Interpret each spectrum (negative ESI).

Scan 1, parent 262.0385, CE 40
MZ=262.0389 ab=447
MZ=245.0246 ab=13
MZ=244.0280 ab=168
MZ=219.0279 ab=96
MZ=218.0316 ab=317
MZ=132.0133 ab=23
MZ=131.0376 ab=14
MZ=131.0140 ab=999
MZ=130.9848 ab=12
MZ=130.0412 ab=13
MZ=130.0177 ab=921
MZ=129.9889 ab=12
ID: Reads as metal adduct ion. RT = 15.0 min

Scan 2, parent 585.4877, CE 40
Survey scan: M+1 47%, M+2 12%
MZ=585.4878 ab=518 id=C36H66NaO4- precursor
MZ=281.2493 ab=999 id=C18H33O2-
MZ=65.0541 ab=17
ID: Tentatively FAHFA 36:1, CCCCCCCCC=CCCCCCCCC(=O)OC(CCCCCCCCC)CCCCCCCC(=O)O or a related isomer (C36H68O4, [M+Na-2H]-). Another ion of the same compound would help confirm this. RT = 15.1 min

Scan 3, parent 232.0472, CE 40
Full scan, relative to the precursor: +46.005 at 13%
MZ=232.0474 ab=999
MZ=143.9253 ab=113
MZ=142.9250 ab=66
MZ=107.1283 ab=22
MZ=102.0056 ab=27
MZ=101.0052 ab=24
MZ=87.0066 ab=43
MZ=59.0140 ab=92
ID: Reads as inorganic or metal-containing ion. A better scan would help confirm this. RT = 15.1 min

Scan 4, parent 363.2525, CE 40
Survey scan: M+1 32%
MZ=363.2524 ab=247 id=C20H36NaO4- precursor
MZ=331.2134 ab=13
MZ=282.2520 ab=17
MZ=281.2494 ab=999 id=C18H33O2-
MZ=59.0140 ab=174 id=C2H3O2-
ID: Best ion formula, uncertain: C20H36NaO4-. Another ion of the same compound would help confirm this. RT = 15.1 min

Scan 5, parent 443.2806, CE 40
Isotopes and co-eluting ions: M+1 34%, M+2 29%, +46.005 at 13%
MZ=443.2841 ab=999 id=C27H39O5- precursor
MZ=256.2616 ab=9
MZ=256.2370 ab=102
MZ=255.2337 ab=861 id=C16H31O2-
MZ=205.0528 ab=16
MZ=187.0406 ab=194 id=C11H7O3-
MZ=186.0448 ab=24
MZ=87.0069 ab=44
MZ=71.0415 ab=9
ID: Best ion formula, uncertain: C27H39O5-. A better scan would help confirm this. RT = 15.0 min

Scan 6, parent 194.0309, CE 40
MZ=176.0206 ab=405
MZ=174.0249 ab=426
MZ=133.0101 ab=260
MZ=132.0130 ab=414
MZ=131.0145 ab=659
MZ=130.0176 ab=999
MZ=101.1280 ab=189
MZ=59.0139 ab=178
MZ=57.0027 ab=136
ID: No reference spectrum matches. No formula scored well. Losses from the precursor: H2O to 176.0206, HF to 174.0249. RT = 15.0 min

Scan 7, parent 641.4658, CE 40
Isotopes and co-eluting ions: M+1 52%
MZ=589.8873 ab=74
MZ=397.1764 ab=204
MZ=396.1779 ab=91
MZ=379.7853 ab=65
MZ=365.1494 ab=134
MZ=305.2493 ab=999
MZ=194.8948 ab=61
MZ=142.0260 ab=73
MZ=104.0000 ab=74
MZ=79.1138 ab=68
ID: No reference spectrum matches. Candidate ion formulas, none certain: C36H65O9- (27% of fragment height). RT = 15.0 min

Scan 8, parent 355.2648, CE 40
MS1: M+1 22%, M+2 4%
MZ=355.2654 ab=999 id=C24H35O2- precursor
MZ=311.2750 ab=182 id=C23H35-
MZ=302.3125 ab=16
MZ=302.2779 ab=19
MZ=277.2186 ab=23 id=C18H29O2-
MZ=257.2284 ab=30 id=C19H29-
MZ=208.9921 ab=11
MZ=59.0140 ab=56 id=C2H3O2-
ID: Tentatively the lipid FA 24:6 (C24H36O2, [M-H]-). RT = 15.1 min

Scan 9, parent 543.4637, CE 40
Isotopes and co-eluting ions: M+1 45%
MZ=383.7274 ab=80
MZ=375.0133 ab=86
MZ=302.3139 ab=141
MZ=302.2735 ab=177
MZ=255.2339 ab=999 id=C16H31O2-
MZ=107.1438 ab=78
ID: Best ion formula, uncertain: C32H63O6-. RT = 15.0 min

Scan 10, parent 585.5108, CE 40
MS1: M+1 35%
MZ=302.3000 ab=54
MZ=255.2337 ab=999 id=C16H31O2-
MZ=214.8813 ab=48
MZ=129.8943 ab=54
MZ=111.9604 ab=39
MZ=55.0136 ab=46
ID: Best ion formula, uncertain: C35H69O6-. RT = 15.0 min

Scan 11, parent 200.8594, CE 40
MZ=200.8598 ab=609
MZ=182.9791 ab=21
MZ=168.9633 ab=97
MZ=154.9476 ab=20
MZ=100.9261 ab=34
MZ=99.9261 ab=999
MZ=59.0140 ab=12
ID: Reads as inorganic or metal-containing ion. RT = 15.0 min

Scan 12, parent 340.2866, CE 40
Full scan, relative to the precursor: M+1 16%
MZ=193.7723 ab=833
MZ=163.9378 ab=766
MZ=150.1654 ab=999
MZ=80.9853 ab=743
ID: Composition C20H38NO3-; not identified further. Some main peaks are unassigned, so the spectrum may be mixed. RT = 15.0 min

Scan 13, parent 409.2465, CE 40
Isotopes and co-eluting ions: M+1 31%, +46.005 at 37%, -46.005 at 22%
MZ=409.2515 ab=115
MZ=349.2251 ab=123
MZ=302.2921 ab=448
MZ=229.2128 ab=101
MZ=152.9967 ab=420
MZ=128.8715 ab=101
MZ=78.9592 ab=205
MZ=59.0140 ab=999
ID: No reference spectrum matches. No formula scored well. Losses from the precursor: C2H4O2 to 349.2251. RT = 15.1 min

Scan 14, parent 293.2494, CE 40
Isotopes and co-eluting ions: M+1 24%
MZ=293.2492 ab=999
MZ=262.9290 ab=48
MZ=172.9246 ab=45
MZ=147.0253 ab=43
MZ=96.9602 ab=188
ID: Best ion formula, uncertain: C19H33O2-. RT = 15.0 min

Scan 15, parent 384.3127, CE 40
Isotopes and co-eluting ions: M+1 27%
MZ=217.7128 ab=82
MZ=70.1217 ab=75
MZ=59.0141 ab=999 id=C2H3O2-
MZ=56.0720 ab=73
ID: Best ion formula, uncertain: C22H42NO4-. A better scan would help confirm this. RT = 14.9 min.
Structure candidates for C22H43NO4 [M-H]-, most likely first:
- [(2R,3S)-2-acetamido-1-hydroxyoctadecan-3-yl] acetate, CCCCCCCCCCCCCCCC(OC(C)=O)C(CO)NC(C)=O: 9%
- 1,2-diacetylsphingosine, CCCCCCCCCCCCCCCC(O)C(COC(C)=O)NC(C)=O: 4%
- other: 87%

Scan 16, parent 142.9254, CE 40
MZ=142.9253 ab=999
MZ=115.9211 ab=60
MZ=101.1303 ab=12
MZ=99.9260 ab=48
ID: C3BrN2-; most likely C3HBrN2 as [M-H]-. No structure assigned. RT = 15.0 min

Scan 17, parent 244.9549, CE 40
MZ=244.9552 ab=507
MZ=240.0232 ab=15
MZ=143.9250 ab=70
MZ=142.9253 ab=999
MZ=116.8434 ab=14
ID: Reads as inorganic or metal-containing ion. RT = 15.1 min

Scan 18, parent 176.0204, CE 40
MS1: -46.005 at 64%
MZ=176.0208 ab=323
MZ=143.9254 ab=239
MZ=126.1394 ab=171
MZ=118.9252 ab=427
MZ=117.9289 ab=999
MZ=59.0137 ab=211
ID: Reads as inorganic or metal-containing ion. RT = 15.0 min

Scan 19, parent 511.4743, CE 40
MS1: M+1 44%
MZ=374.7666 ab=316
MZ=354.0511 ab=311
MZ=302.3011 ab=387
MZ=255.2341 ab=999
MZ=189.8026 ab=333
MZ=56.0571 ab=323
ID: Composition C32H63O4-; not identified further. Some main peaks are unassigned, so the spectrum may be mixed. RT = 15.0 min

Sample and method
Mass spectrometer: Thermo Q Exactive HF hybrid Orbitrap
Study design: Metabolomics of the anterior cingulate cortex of two autism mouse models (Shank3b knockout and FMR1 knockout) compared with their wild-type controls. The design has four mice per genotype plus pooled QC runs.
Run type: pooled QC
Run details: chromatography: Reversed phase; Thermo Hypersil GOLD aQ (100 x 2.1mm,1.9um); material: Brain cortex
Title: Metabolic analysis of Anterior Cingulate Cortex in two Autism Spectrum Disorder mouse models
